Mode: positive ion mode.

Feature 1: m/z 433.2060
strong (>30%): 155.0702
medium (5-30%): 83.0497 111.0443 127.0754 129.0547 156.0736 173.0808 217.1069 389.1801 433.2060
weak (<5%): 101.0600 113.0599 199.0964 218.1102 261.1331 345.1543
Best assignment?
[M+H]+ of C20H32O10; best candidate, uncertain: 1,4,7,14,17,20-hexaoxacyclohexacosane-8,13,21,26-tetrone, O=C1CCCCC(=O)OCCOCCOC(=O)CCCCC(=O)OCCOCCO1. tR 3.3 min.
Peaks:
- 83.0497: C5H7O+
- 111.0443: C6H7O2+
- 127.0754: C7H11O2+
- 129.0547: C6H9O3+
- 217.1069: C10H17O5+
- 389.1801: C18H29O9+
- 433.2060: precursor
Structure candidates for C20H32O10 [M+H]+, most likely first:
- 1,4,7,14,17,20-hexaoxacyclohexacosane-8,13,21,26-tetrone, O=C1CCCCC(=O)OCCOCCOC(=O)CCCCC(=O)OCCOCCO1: 67%
- not listed: 33%

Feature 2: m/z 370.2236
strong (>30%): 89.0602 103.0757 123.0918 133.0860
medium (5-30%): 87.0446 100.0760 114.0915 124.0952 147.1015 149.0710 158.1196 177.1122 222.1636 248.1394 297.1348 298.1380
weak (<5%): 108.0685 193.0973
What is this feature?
Likely formula C20H27N5O2 ([M+H]+, ion C20H28N5O2+). tR 3.3 min.
Peaks:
- 87.0446: C4H7O2+
- 100.0760: C5H10NO+
- 103.0757: C5H11O2+
- 114.0915: C6H12NO+
- 123.0918: C7H11N2+
- 149.0710: C8H9N2O+
- 193.0973: C10H13N2O2+
- 248.1394: C13H18N3O2+
- 297.1348: C16H17N4O2+

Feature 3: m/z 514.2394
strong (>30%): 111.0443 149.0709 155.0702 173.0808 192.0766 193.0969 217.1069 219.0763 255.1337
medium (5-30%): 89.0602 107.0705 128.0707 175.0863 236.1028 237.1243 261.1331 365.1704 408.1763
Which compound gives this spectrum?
Likely formula C23H35N3O10 ([M+H]+, ion C23H36N3O10+). tR 3.3 min.
Peaks:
- 89.0602: C4H9O2+
- 107.0705: C4H11O3+
- 111.0443: C6H7O2+
- 128.0707: C6H10NO2+
- 149.0709: C8H9N2O+
- 175.0863: C10H11N2O+
- 192.0766: C9H10N3O2+
- 193.0969: C10H13N2O2+
- 217.1069: C10H17O5+
- 219.0763: C11H11N2O3+
- 236.1028: C11H14N3O3+
- 237.1243: C12H17N2O3+
- 255.1337: C12H19N2O4+
- 261.1331: C12H21O6+
- 365.1704: C18H25N2O6+
- 408.1763: C19H26N3O7+

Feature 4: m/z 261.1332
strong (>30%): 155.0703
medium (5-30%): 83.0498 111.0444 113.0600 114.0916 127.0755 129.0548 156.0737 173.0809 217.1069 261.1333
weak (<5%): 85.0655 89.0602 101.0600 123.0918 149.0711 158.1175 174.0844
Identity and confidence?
Likely magnesium adduct ion: MgC12H19N3O2+. tR 3.3 min.

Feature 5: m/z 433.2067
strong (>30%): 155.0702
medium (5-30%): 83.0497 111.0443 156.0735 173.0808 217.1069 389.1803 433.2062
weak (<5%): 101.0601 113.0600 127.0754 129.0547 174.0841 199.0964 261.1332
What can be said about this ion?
[M+H]+ of C20H32O10; best candidate, uncertain: 1,4,7,14,17,20-hexaoxacyclohexacosane-8,13,21,26-tetrone, O=C1CCCCC(=O)OCCOCCOC(=O)CCCCC(=O)OCCOCCO1. tR 3.4 min.
Peaks:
- 83.0497: C5H7O+
- 111.0443: C6H7O2+
- 127.0754: C7H11O2+
- 217.1069: C10H17O5+
- 389.1803: C18H29O9+
- 433.2062: precursor
Structure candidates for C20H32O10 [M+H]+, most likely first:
- 1,4,7,14,17,20-hexaoxacyclohexacosane-8,13,21,26-tetrone, O=C1CCCCC(=O)OCCOCCOC(=O)CCCCC(=O)OCCOCCO1: 67%
- not listed: 33%

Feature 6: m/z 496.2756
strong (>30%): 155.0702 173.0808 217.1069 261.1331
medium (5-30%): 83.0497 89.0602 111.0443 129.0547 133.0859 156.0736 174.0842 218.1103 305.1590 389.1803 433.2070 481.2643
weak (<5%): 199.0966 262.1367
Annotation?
Likely formula C22H38O11 ([M+NH4]+, ion C22H42NO11+). tR 3.4 min.
Peaks:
- 83.0497: C5H7O+
- 89.0602: C4H9O2+
- 111.0443: C6H7O2+
- 129.0547: C6H9O3+
- 133.0859: C6H13O3+
- 199.0966: C10H15O4+
- 217.1069: C10H17O5+
- 261.1331: C12H21O6+
- 305.1590: C14H25O7+
- 433.2070: C20H33O10+

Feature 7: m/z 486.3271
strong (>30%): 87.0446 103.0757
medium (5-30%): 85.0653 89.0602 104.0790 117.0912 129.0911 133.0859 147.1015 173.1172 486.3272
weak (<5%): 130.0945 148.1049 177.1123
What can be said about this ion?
[M+NH4]+ of C22H44O10; best candidate, uncertain: C=CCOCCOCCOCCOCCOCCOCCOCCOCCOCCOC. Class: Organooxygen compounds. tR 3.4 min.
Peaks:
- 85.0653: C5H9O+
- 87.0446: C4H7O2+
- 89.0602: C4H9O2+
- 103.0757: C5H11O2+
- 117.0912: C6H13O2+
- 129.0911: C7H13O2+
- 133.0859: C6H13O3+
- 147.1015: C7H15O3+
- 173.1172: C9H17O3+
- 486.3272: precursor
Structure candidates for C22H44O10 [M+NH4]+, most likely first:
- C=CCOCCOCCOCCOCCOCCOCCOCCOCCOCCOC: 61%
- not listed: 39%

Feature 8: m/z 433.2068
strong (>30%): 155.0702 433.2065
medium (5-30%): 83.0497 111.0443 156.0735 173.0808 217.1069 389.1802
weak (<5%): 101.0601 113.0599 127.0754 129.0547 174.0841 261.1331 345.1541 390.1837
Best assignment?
[M+H]+ of C20H32O10; best candidate, uncertain: 1,4,7,14,17,20-hexaoxacyclohexacosane-8,13,21,26-tetrone, O=C1CCCCC(=O)OCCOCCOC(=O)CCCCC(=O)OCCOCCO1. Class: Carboxylic acids and derivatives. tR 3.4 min.
Peaks:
- 83.0497: C5H7O+
- 111.0443: C6H7O2+
- 127.0754: C7H11O2+
- 129.0547: C6H9O3+
- 217.1069: C10H17O5+
- 389.1802: C18H29O9+
- 433.2065: precursor
Structure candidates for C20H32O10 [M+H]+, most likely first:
- 1,4,7,14,17,20-hexaoxacyclohexacosane-8,13,21,26-tetrone, O=C1CCCCC(=O)OCCOCCOC(=O)CCCCC(=O)OCCOCCO1: 67%
- not listed: 33%

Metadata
Species: Homo sapiens
MS platform: Q Exactive
Preparation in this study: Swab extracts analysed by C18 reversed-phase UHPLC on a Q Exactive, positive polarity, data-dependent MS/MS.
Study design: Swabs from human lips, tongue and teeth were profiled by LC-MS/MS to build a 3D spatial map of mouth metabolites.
Method: C18 RP-UHPLC, Q Exactive, positive mode
Material: mouth swab
Study: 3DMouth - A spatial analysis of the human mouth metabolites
